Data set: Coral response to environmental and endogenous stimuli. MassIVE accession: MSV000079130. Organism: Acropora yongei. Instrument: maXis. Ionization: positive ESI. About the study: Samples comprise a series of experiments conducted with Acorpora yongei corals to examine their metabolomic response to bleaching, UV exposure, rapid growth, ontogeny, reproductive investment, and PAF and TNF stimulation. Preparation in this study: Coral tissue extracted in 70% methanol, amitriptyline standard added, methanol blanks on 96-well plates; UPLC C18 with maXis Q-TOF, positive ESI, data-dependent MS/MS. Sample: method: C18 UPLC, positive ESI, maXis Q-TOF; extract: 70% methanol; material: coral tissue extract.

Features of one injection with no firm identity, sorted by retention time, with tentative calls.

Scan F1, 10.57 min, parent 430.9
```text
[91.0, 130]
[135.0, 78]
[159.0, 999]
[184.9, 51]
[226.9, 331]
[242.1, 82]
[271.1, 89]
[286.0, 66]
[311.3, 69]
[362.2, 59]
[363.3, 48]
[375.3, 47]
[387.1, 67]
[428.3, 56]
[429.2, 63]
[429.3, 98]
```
Likely inorganic or metal-containing ion.

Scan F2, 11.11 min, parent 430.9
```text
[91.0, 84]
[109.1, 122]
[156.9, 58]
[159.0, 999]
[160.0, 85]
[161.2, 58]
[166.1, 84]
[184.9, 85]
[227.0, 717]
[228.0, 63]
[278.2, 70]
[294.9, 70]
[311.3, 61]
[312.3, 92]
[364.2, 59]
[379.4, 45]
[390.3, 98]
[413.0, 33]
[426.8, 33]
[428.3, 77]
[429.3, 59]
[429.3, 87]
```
Likely inorganic or metal-containing ion.

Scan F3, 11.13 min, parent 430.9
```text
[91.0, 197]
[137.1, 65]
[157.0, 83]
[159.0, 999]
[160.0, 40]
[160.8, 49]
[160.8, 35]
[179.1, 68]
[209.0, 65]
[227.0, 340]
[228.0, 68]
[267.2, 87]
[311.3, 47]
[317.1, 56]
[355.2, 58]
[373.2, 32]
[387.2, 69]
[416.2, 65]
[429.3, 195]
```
Likely inorganic or metal-containing ion.

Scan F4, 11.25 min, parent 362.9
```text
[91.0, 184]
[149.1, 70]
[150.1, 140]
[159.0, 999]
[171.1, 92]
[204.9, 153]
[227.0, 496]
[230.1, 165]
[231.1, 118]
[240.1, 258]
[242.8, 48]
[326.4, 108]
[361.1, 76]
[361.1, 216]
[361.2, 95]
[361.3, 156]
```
Likely inorganic or metal-containing ion.

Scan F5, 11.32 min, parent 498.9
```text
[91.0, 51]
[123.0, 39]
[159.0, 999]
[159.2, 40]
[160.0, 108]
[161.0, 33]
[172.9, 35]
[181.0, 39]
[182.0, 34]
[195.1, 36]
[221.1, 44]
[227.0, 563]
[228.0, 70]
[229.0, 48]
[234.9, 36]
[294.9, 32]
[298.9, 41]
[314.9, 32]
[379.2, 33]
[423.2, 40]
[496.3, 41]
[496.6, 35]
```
Likely inorganic or metal-containing ion.

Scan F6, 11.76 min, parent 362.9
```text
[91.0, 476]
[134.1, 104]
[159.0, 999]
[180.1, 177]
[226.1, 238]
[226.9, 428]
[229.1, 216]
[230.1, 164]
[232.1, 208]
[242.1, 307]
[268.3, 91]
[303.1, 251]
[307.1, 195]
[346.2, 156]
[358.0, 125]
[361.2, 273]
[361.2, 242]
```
Likely inorganic or metal-containing ion. A better scan would help confirm this.

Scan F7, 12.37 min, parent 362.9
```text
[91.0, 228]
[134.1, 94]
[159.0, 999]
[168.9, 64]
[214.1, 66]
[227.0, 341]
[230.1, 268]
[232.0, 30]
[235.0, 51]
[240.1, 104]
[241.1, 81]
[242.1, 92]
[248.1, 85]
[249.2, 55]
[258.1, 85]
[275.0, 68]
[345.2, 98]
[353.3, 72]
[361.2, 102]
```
Likely inorganic or metal-containing ion.

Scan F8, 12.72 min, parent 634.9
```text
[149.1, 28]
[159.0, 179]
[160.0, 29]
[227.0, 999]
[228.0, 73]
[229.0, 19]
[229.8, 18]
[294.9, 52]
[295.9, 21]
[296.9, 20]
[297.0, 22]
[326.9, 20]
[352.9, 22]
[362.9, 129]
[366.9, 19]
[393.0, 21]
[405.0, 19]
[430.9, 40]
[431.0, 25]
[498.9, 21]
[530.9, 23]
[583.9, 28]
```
Likely inorganic or metal-containing ion.

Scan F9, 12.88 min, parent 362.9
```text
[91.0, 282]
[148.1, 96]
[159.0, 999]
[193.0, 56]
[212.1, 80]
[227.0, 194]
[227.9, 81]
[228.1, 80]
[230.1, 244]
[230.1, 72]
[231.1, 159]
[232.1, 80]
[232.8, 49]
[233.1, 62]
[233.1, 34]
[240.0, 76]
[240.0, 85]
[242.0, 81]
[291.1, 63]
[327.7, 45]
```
Likely inorganic or metal-containing ion.

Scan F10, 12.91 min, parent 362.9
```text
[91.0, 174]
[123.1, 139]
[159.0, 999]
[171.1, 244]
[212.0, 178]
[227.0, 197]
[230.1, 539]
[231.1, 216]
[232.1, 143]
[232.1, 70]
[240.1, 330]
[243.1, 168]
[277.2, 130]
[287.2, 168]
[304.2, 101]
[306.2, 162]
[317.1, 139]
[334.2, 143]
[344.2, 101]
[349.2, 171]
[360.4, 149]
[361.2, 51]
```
Likely inorganic or metal-containing ion. A better scan would help confirm this.

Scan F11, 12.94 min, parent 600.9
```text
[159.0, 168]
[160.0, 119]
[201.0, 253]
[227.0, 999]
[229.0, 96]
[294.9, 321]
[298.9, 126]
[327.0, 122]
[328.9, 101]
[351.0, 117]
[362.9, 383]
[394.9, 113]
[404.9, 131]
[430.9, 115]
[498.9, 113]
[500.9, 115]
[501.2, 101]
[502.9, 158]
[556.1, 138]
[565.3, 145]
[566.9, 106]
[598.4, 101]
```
Likely inorganic or metal-containing ion. A better scan would help confirm this.

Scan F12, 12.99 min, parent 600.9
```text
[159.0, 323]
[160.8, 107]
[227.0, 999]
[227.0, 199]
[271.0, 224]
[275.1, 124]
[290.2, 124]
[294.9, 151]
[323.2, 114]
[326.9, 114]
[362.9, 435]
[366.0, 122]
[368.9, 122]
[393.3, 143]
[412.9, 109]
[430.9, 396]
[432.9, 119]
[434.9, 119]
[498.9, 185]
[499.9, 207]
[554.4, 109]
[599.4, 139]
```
Likely inorganic or metal-containing ion. A better scan would help confirm this.

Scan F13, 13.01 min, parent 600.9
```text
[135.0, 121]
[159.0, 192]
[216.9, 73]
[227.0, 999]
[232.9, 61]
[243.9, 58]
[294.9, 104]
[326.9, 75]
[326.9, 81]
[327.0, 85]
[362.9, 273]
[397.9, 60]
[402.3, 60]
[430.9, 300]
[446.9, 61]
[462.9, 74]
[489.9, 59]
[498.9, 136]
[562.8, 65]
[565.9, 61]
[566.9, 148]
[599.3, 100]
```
Likely inorganic or metal-containing ion. A better scan would help confirm this.

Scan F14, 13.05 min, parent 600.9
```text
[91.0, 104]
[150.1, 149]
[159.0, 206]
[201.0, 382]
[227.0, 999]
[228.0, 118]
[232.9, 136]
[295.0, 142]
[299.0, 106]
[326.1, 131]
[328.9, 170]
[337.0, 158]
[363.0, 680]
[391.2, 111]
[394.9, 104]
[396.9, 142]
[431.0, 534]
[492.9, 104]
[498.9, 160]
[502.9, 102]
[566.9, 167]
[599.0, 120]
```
Likely inorganic or metal-containing ion. A better scan would help confirm this.

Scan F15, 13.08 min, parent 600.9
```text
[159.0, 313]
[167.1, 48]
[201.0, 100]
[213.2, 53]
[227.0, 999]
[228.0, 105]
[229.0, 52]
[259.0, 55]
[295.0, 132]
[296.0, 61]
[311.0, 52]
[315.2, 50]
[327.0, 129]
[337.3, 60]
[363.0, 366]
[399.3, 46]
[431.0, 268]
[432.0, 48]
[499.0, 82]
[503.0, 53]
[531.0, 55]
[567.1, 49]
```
Likely inorganic or metal-containing ion. A better scan would help confirm this.

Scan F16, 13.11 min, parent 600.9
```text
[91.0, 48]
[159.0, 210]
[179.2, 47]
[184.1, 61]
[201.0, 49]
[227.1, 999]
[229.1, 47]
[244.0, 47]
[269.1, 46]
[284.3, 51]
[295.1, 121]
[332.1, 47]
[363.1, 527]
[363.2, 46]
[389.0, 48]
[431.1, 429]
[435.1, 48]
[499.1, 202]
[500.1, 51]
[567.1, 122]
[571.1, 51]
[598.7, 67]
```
Likely inorganic or metal-containing ion. A better scan would help confirm this.

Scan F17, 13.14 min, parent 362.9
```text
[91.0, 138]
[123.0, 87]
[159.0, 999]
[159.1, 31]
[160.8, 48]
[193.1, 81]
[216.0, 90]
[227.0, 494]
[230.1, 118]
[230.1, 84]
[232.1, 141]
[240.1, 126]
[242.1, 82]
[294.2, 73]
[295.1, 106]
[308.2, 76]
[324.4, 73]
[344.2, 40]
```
Likely inorganic or metal-containing ion.

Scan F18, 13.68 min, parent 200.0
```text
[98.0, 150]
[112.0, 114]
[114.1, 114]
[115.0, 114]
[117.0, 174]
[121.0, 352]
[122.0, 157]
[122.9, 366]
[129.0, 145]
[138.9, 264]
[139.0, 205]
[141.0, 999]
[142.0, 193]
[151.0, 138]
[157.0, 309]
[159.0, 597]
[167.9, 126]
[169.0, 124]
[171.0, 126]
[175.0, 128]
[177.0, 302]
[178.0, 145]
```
Likely inorganic or metal-containing ion. A better scan would help confirm this.
